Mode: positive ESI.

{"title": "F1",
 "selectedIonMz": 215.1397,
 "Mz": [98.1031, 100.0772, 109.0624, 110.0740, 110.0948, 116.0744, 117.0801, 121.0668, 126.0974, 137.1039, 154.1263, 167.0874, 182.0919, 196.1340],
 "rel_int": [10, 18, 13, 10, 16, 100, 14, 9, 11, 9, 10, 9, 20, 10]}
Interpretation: Ion formula C10H19N2O3+; adduct and structure open. A better scan would help confirm this. Some main peaks are unassigned, so the spectrum may be mixed. It comes off at 32 s.

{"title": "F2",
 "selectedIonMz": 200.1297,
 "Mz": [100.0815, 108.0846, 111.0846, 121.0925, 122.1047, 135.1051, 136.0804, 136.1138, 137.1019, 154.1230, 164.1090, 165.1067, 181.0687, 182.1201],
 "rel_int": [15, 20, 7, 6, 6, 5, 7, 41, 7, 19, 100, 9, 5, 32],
 "assignment": ["", "", "", "", "", "", "", "C9H14N+ loss of CH2O2 + H2O", "", "C9H16NO+ loss of CH2O2", "C10H14NO+ loss of 2 H2O", "", "", ""]}
Interpretation: C10H18NO3+; most likely C10H17NO3 as [M+H]+. No structure assigned. A better scan would help confirm this. Confidence 0.76. It comes off at 27 s.
Possible structures for C10H17NO3 [M+H]+ (probability): O=C(O)CC1(O)CCN2CCCC2C1 (12%); none of these (88%)

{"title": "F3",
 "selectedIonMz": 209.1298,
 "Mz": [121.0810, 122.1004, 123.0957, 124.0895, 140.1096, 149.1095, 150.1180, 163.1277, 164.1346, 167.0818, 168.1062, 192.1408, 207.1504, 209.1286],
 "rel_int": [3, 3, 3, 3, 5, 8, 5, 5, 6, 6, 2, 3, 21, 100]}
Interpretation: Ion formula C11H17N2O2+; adduct and structure open. A better scan would help confirm this. It comes off at 38 s.

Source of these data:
Source given for the study: animalia
MS platform: maXis
Preparation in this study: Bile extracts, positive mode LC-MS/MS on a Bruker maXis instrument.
Method: positive mode LC-MS/MS, maXis
Material: bile
Study: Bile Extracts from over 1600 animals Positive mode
